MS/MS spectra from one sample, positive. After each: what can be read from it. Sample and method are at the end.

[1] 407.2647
100.0764:574[C5H10NO+] 129.1384:60[C7H17N2+] 135.0457:55 136.0752:77[C8H10NO+] 145.0251:75[C4H5N2O4+] 146.0603:132[C9H8NO+] 159.0888:67 163.0384:580[C9H7O3+] 164.0426:77 171.1500:378[C9H19N2O+] 188.0698:655[C11H10NO2+] 189.0728:85 205.0945:96[C6H13N4O4+] 220.0970:999[C12H14NO3+ (loss of C9H21N3O)] 221.0996:205 291.1705:272[C16H23N2O3+ (loss of C5H12N2O)] 292.1735:79 407.2623:51[C21H35N4O4+ (precursor)]
What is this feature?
Likely formula C21H34N4O4 ([M+H]+, ion C21H35N4O4+). A better scan would help confirm this. Confidence 0.88. RT = 222 s

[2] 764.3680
129.1017:586[C6H13N2O+] 138.0543:159[C7H8NO2+] 168.0635:114 195.1123:318[C10H15N2O2+] 233.1250:114[C8H17N4O4+] 258.1448:564 289.1857:438[C12H25N4O4+] 329.1805:170 383.1898:132 401.2020:410 418.2291:191 472.2408:493 473.2411:163 561.2864:999 562.2922:204 746.3546:438[C31H52N7O14+ (loss of H2O)] 747.3560:204 764.3657:823[C31H54N7O15+ (precursor)]
Best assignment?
Tentatively CC(=O)NC1C(O)OC(CO)C(O)C1OC(C)C(=O)NC(C)C(=O)NC(CCC(=O)NC(CCCCN)C(=O)NC(C)C(=O)NC(C)C(=O)O)C(=O)O or a related isomer (C31H53N7O15, [M+H]+). Confidence 0.61. RT = 224 s.
Possible structures for C31H53N7O15 [M+H]+ (probability): CC(=O)NC1C(O)OC(CO)C(O)C1OC(C)C(=O)NC(C)C(=O)NC(CCC(=O)NC(CCCCN)C(=O)NC(C)C(=O)NC(C)C(=O)O)C(=O)O: 0.61 | something else: 0.39

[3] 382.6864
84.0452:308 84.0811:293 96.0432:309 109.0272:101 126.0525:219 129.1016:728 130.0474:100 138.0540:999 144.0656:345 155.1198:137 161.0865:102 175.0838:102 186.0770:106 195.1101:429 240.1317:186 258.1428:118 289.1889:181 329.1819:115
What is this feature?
Small ions: 144.0656 C6H10NO3+, 84.0811 C5H10N+, 84.0452 C4H6NO+. RT = 224 s

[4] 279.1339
86.0952:61[C5H12N+ (loss of C9H7NO4)] 91.0555:353 92.0568:51 95.0592:50[C5H7N2+ (loss of C9H12O4)] 100.0232:57 107.0514:61 116.0702:275[C5H10NO2+ (loss of C9H9NO2)] 116.0938:52 118.0659:91[C8H8N+ (loss of C6H11NO4)] 119.0478:311[C8H7O+ (loss of C6H12N2O3)] 136.0759:999[C8H10NO+ (loss of C6H9NO3)] 137.0755:146 143.0293:62 152.0930:50 159.0816:60 165.0526:51 171.0426:50[C11H7O2+ (loss of C3H12N2O2)] 214.0474:68
What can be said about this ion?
Likely formula C14H18N2O4 ([M+H]+, ion C14H19N2O4+). Class: Carboxylic acids and derivatives. Confidence 0.88. RT = 227 s

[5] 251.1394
89.0394:66[C7H5+ (loss of C6H14N2O3)] 107.0496:22 117.0340:154[C8H5O+ (loss of C5H14N2O2)] 135.0443:329[C8H7O2+ (*C=Cc1ccc(O)c(O)c1)] 136.0469:25 145.0289:274 146.0312:23 163.0399:999[C9H7O3+ caffeoyl acylium] 164.0429:72
Identity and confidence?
[M+H]+ of C13H18N2O3, probably Caffeoyl putrescin, NCCCCNC(=O)C=Cc1ccc(O)c(O)c1. Confidence 0.88. RT = 229 s.
Possible structures for C13H18N2O3 [M+H]+ (probability): Caffeoyl putrescin, NCCCCNC(=O)C=Cc1ccc(O)c(O)c1: 0.88 | something else: 0.12

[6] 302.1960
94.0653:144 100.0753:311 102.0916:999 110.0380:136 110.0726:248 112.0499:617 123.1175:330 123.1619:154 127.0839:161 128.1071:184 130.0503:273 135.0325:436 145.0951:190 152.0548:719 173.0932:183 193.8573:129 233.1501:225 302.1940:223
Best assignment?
Small ions: 130.0503 C5H8NO3+, 123.1175 C9H15+, 94.0653 C6H8N+. RT = 232 s

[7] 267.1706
84.0802:50[C5H10N+ (loss of C9H13NO3)] 86.0977:47 120.0792:43 120.1030:51[C5H14NO2+ (loss of C9H9NO)] 122.0423:43 123.0406:78 126.1165:47 136.0612:82 137.0592:999[C8H9O2+ (loss of C6H14N2O)] 138.0627:181 138.9498:44 163.0367:45 169.9911:43 179.0680:136 189.0621:59 196.9118:42 205.0892:55 250.1442:114[C14H20NO3+ (loss of NH3)]
What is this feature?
Tentative composition C14H23N2O3+. Confidence 0.80. RT = 234 s

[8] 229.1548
82.0667:138 86.0962:247[C5H12N+ (loss of C6H9NO3)] 90.9273:85 95.0611:133[C5H7N2+ (loss of C6H14O3)] 110.0710:172 111.0811:105[C7H11O+ (loss of C4H10N2O2)] 113.9643:93 116.0699:999[C5H10NO2+ (loss of C6H11NO)] 117.0737:137 118.9399:102 119.9591:100 120.0528:107 123.0459:103 133.1076:103 136.0794:97 150.0401:97 193.9957:92 200.0809:92
Best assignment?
Tentative composition C11H21N2O3+. Confidence 0.54. RT = 236 s

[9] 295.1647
84.0819:74[C5H10N+] 86.0955:330[C5H12N+] 93.0440:69[C5H5N2+] 108.0818:80[C7H10N+ (loss of C8H13NO4)] 112.0830:68 122.9303:75 127.0841:71 129.1025:147[C6H13N2O+ (loss of C9H10O3)] 133.0326:74 136.0624:999[C7H8N2O+•] 162.0494:76 162.1076:89 163.0355:97 165.0543:190[C9H9O3+ (loss of C6H14N2O)] 182.0802:68[C9H12NO3+ (loss of C6H11NO)] 186.0421:64 200.1446:142[C14H18N+ (loss of CH5NO4)] 211.1157:90
What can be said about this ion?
Likely formula C15H22N2O4 ([M+H]+, ion C15H23N2O4+). A better scan would help confirm this. Confidence 0.75. RT = 238 s.
Possible structures for C15H22N2O4 [M+H]+ (probability): H-Leu-Tyr-OH, CC(C)CC(N)C(=O)NC(Cc1ccc(O)cc1)C(=O)O: 0.11 | 2-(6-aminohexanoylamino)-3-(4-hydroxyphenyl)propanoic acid, NCCCCCC(=O)NC(Cc1ccc(O)cc1)C(=O)O: 0.08 | 2-(5-aminohexanoylamino)-3-(4-hydroxyphenyl)propanoic acid, CC(N)CCCC(=O)NC(Cc1ccc(O)cc1)C(=O)O: 0.03 | something else: 0.78

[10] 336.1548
84.0808:58[C5H10N+] 86.0976:60 91.0521:57 110.0358:66[C4H4N3O+] 112.0556:53 116.0699:253[C5H10NO2+] 119.0527:85 136.0753:999[C8H10NO+] 137.0758:181 148.0955:60[C6H14NO3+ (loss of C10H8N2O2)] 156.1143:59 159.0940:69 185.0562:60[C7H9N2O4+ (loss of C9H13NO)] 191.0695:57[C11H11O3+ (loss of C5H11N3O2)] 193.0954:289 194.1024:87[C7H16NO5+ (loss of C9H6N2)] 200.0967:64 221.0934:57[C11H13N2O3+ (loss of C5H9NO2)]
Which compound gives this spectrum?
Tentative composition C16H22N3O5+. Confidence 0.56. RT = 238 s.
Possible structures for C16H21N3O5 [M+H]+ (probability): Gly-Tyr-Pro, NCC(=O)NC(Cc1ccc(O)cc1)C(=O)N1CCCC1C(=O)O: 0.23 | Tyr-Gly-Pro, NC(Cc1ccc(O)cc1)C(=O)NCC(=O)N1CCCC1C(=O)O: 0.05 | something else: 0.72

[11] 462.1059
86.0958:93[C5H12N+] 107.9930:64[CH2NO5+] 110.0249:110 110.0693:222 129.1054:104 141.0636:65 163.0380:999[C9H7O3+] 164.0446:90 165.0561:160[C12H7N+•] 177.0582:65[C7H13O3S+] 181.0480:65[C9H9O4+] 210.0227:66 228.0320:499[C9H10NO4S+] 229.0331:76 229.1539:70 270.0422:173[C11H12NO5S+ (loss of C7H12O6)] 279.1328:110 358.1931:68
Best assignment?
Likely formula C18H23NO11S ([M+H]+, ion C18H24NO11S+). A better scan would help confirm this. Confidence 0.88. RT = 240 s

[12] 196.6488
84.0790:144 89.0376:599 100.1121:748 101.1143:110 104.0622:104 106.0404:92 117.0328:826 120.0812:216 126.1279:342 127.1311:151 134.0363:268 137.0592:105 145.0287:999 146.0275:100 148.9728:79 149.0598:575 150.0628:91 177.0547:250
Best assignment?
Unknown. RT = 242 s

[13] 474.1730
132.0428:117 134.0592:37 194.0657:35 216.1078:24 242.0930:40[C13H12N3O2+] 259.1181:165 260.1174:28 284.1140:227 285.1177:36 302.1239:115 303.1263:24 327.1200:999 328.1220:217 329.1262:54 345.1305:927[C15H17N6O4+ (loss of C5H7NO3)] 346.1333:190 347.1350:31 474.1728:36[C20H24N7O7+ (precursor)]
What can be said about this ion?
[M+H]+ of C20H23N7O7, probably Folinic acid, Nc1nc(=O)c2c([nH]1)NCC(CNc1ccc(C(=O)NC(CCC(=O)O)C(=O)O)cc1)N2C=O. Class: Carboxylic acids and derivatives. Confidence 0.74. RT = 243 s.
Possible structures for C20H23N7O7 [M+H]+ (probability): Folinic acid, Nc1nc(=O)c2c([nH]1)NCC(CNc1ccc(C(=O)NC(CCC(=O)O)C(=O)O)cc1)N2C=O: 0.74 | CN1C(=O)c2nc(N)nc(=O)n2CC1CNc1ccc(C(=O)NC(CCC(=O)O)C(=O)O)cc1: 0.05 | 10-Formyltetrahydrofolate, Nc1nc2c(c(=O)[nH]1)NC(CN(C=O)c1ccc(C(=O)NC(CCC(=O)O)C(=O)O)cc1)CN2: 0.03 | something else: 0.18

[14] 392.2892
84.0857:151 100.1111:285[C6H14N+] 107.0509:122 110.0738:140 117.0344:124[C8H5O+] 129.1017:252[C6H13N2O+] 130.0885:122 137.0571:111[C6H7N3O+•] 145.0322:579 146.0309:124 146.0605:134[C9H8NO+] 167.0794:167 177.0537:999[C10H9O3+] 178.0539:191 197.1331:124[C15H17+ (loss of C7H21N3O3)] 216.2442:167[C12H30N3+ (loss of C10H8O3)] 229.0510:133 392.2918:243[C22H38N3O3+ (precursor)]
Best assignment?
Tentative composition C22H38N3O3+. A better scan would help confirm this. Confidence 0.55. RT = 244 s.
Possible structures for C22H37N3O3 [M+H]+ (probability): COc1cc(C=CC(=O)N(CCCCN(C)C)CCCCN(C)C)ccc1O (in silico): 0.11 | something else: 0.89

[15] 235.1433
82.9862:43 83.0496:42[C5H7O+ (loss of C8H12N2O)] 91.0551:194[C7H7+ (loss of C6H12N2O2)] 92.0609:81 95.0903:75 104.0562:73 105.0320:49 109.0685:87 116.0349:38 119.0488:478[C8H7O+ (loss of C5H12N2O)] 120.0557:41 123.0482:52 132.0439:51[C8H6NO+ (loss of C5H13NO)] 136.0564:39 147.0436:999[C9H7O2+ (loss of C4H12N2)] 148.0458:87 174.0593:44 177.0309:43
Which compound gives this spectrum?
Tentatively Coumaroyl putrescin, NCCCCNC(=O)C=Cc1ccc(O)cc1 or a related isomer (C13H18N2O2, [M+H]+). Confidence 0.61. RT = 244 s.
Possible structures for C13H18N2O2 [M+H]+ (probability): Coumaroyl putrescin, NCCCCNC(=O)C=Cc1ccc(O)cc1: 0.47 | something else: 0.53

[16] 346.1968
84.0456:247 86.0971:435[C5H12N+] 102.0536:289 116.0713:110[C5H10NO2+] 118.0856:252[C5H12NO2+] 119.0897:92 120.0812:86[C8H10N+] 123.0434:93[C7H7O2+] 126.0563:86 156.1019:138[C8H14NO2+ (loss of C7H14N2O4)] 183.1126:999[C9H15N2O2+ (loss of C6H13NO4)] 199.1794:438[C11H23N2O+ (loss of C4H5NO5)] 200.1881:93 201.1217:675[C9H17N2O3+ (loss of C6H11NO3)] 211.1103:98 229.1184:600[C10H17N2O4+ (loss of C5H11NO2)] 230.1240:112 233.1480:111[C10H21N2O4+ (loss of C5H7NO2)]
Which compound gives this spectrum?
Likely formula C15H27N3O6 ([M+H]+, ion C15H28N3O6+). Confidence 0.85. RT = 246 s.
Possible structures for C15H27N3O6 [M+H]+ (probability): Glu-Val-Val, CC(C)C(NC(=O)C(NC(=O)C(N)CCC(=O)O)C(C)C)C(=O)O: 0.37 | something else: 0.63

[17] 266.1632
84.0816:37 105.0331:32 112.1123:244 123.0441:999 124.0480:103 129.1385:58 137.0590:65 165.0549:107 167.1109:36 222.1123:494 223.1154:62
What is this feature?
Small ions: 129.1385 C7H17N2+, 112.1123 C7H14N+. RT = 246 s

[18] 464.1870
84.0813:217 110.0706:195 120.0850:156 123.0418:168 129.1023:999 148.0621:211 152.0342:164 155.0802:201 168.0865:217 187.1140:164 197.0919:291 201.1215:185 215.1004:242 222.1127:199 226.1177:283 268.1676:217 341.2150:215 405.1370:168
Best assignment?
Small ions: 84.0813 C5H10N+. RT = 246 s

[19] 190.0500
79.9532:46 89.0371:161 100.9980:42 116.0501:623[C8H6N+ (loss of C2H2O3)] 117.0515:72 118.0590:46 121.0285:42[C7H5O2+ (loss of C3H3NO)] 132.0392:49 132.9930:50 144.0439:552[C9H6NO+ (loss of CH2O2)] 144.0843:55 145.0457:165 145.0984:42 151.0048:66 161.0614:44 162.0548:999[C9H8NO2+ (loss of CO)] 163.0563:190 176.9923:43
What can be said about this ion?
[M+H]+ of C10H7NO3, probably Kynurenic acid, O=C(O)c1cc(=O)c2ccccc2[nH]1. A better scan would help confirm this. Confidence 0.71. RT = 248 s.
Possible structures for C10H7NO3 [M+H]+ (probability): Kynurenic acid, O=C(O)c1cc(=O)c2ccccc2[nH]1: 0.71 | 8-hydroxy-2-quinolinecarboxylic acid, O=C(O)c1ccc2cccc(O)c2n1: 0.04 | something else: 0.25

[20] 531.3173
123.0447:99[C7H7O2+ (*Cc1ccc(O)c(O)c1)] 136.0755:30 143.1202:36 147.0739:28 163.0365:28 165.0529:57 173.0608:30 177.0561:31 220.0975:70[C12H14NO3+] 222.1124:999[C12H16NO3+ (*CCCNC(=O)CCc1ccc(O)c(O)c1)] 223.1163:173 291.1683:31 293.1855:818[C16H25N2O3+ (*CCCCNCCCNC(=O)CCc1ccc(O)c(O)c1)] 294.1907:137 367.2709:38 465.2174:37 529.2972:101 531.3162:300[C28H43N4O6+ (precursor)]
Annotation?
[M+H]+ of C28H42N4O6, probably Kukoamine A, O=C(CCc1ccc(O)c(O)c1)NCCCNCCCCNCCCNC(=O)CCc1ccc(O)c(O)c1. Class: Phenols. Confidence 0.70. RT = 249 s.
Possible structures for C28H42N4O6 [M+H]+ (probability): Kukoamine A, O=C(CCc1ccc(O)c(O)c1)NCCCNCCCCNCCCNC(=O)CCc1ccc(O)c(O)c1: 0.70 | Kukoamine B, NCCCN(CCCCNCCCNC(=O)CCc1ccc(O)c(O)c1)C(=O)CCc1ccc(O)c(O)c1: 0.21 | Kukoamine C, NCCCN(CCCCN(CCCN)C(=O)CCc1ccc(O)c(O)c1)C(=O)CCc1ccc(O)c(O)c1: 0.03 | something else: 0.06

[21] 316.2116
99.0452:184[C5H7O2+] 102.0912:268[C5H12NO+] 115.0369:291 116.0711:144[C5H10NO2+] 126.0553:159[C6H8NO2+ (loss of C10H22O3)] 128.1065:105[C7H14NO+ (loss of C9H16O4)] 129.1013:137 130.0632:176 140.0865:101 142.0642:109[C10H8N+ (loss of C6H22O5)] 146.0594:174[C9H8NO+ (loss of C7H22O4)] 159.0645:510[C7H11O4+ (loss of C9H19NO)] 173.1289:231 176.0915:310[C7H14NO4+ (loss of C9H16O)] 188.0709:261 216.1230:999[C10H18NO4+ (loss of C6H12O)] 217.1291:199 316.2112:136[C16H30NO5+ (precursor)]
What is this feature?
Likely formula C16H29NO5 ([M+H]+, ion C16H30NO5+). Confidence 0.77. RT = 250 s.
Possible structures for C16H29NO5 [M+H]+ (probability): COC(=O)CCC(=O)OCCN1C(C)(C)CC(O)CC1(C)C: 0.23 | C=C(CC(=O)OC)OOCCN1C(C)(C)CC(O)CC1(C)C: 0.06 | COC(=O)CCC(=O)OCCN1C(C)(C)CCC(O)C1(C)C: 0.05 | something else: 0.66

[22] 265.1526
84.0815:83[C5H10N+ (loss of C9H11NO3)] 89.0397:151[C7H5+ (loss of C7H16N2O3)] 100.0759:46[C5H10NO+ (loss of C9H11NO2)] 107.0490:52[C7H7O+ (loss of C7H14N2O2)] 112.1122:328[C7H14N+ (loss of C7H7NO3)] 117.0337:292[C8H5O+ (loss of C6H16N2O2)] 123.0441:698[C7H7O2+ (loss of C7H14N2O)] 124.0467:65 129.1378:50[C7H17N2+ (loss of C7H4O3)] 135.0435:674[C8H7O2+ (loss of C6H14N2O)] 136.0481:43 137.0569:43 145.0282:322[C9H5O2+ (loss of C5H16N2O)] 163.0388:999[C9H7O3+ (loss of C5H14N2)] 164.0418:78 165.0541:155[C9H9O3+ (loss of C5H12N2)] 222.1125:578[C12H16NO3+ (loss of C2H5N)] 223.1156:96
What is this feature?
Likely formula C14H20N2O3 ([M+H]+, ion C14H21N2O3+). Confidence 0.80. RT = 254 s.
Possible structures for C14H20N2O3 [M+H]+ (probability): N-(5-aminopentyl)-3-(3,4-dihydroxyphenyl)prop-2-enamide, NCCCCCNC(=O)C=Cc1ccc(O)c(O)c1 (in silico): 0.15 | something else: 0.85

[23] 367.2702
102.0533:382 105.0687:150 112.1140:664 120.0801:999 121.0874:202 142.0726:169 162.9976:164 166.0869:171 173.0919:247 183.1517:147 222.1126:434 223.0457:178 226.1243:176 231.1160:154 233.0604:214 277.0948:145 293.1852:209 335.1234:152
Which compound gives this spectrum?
Tentative composition C19H35N4O3+. A better scan would help confirm this. RT = 254 s

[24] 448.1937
111.0549:88[C5H7N2O+] 120.0445:587[C7H6NO+] 138.0642:238 163.0401:198[C9H7O3+] 164.0686:133 180.0899:94 181.0965:166[C9H13N2O2+] 202.0945:88 230.0927:88[C12H12N3O2+] 259.1201:999 260.1203:206 282.0989:137 284.1123:344 301.1364:89 302.1238:313[C14H16N5O3+ (loss of C5H10N2O3)] 406.1712:222[C18H24N5O6+ (loss of CH2N2)] 446.1796:185 448.1926:314[C19H26N7O6+ (precursor)]
Annotation?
Tentatively NC1=NC2NCC(CNc3ccc(C(=O)NC(CCC(=O)O)C(=O)O)cc3)NC2C(=O)N1 (C19H25N7O6, [M+H]+). Class: Carboxylic acids and derivatives. A better scan would help confirm this. Confidence 0.54. RT = 255 s.
Possible structures for C19H25N7O6 [M+H]+ (probability): NC1=NC2NCC(CNc3ccc(C(=O)NC(CCC(=O)O)C(=O)O)cc3)NC2C(=O)N1: 0.54 | something else: 0.46

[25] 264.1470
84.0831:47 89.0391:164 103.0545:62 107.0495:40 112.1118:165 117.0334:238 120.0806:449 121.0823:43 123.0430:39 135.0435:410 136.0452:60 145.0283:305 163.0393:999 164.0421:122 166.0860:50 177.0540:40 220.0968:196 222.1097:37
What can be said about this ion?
Small ions: 120.0806 C8H10N+, 112.1118 C7H14N+, 103.0545 C8H7+, 89.0391 C7H5+. RT = 259 s

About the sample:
Sample origin: Solanum tuberosum
Acquired on: maXis Impact
Material: potato tuber
Flesh color: White
Strain: Atlantic
Treatment: raw (unprocessed)
Method: C18 reversed-phase, positive polarity, maXis Impact
Title: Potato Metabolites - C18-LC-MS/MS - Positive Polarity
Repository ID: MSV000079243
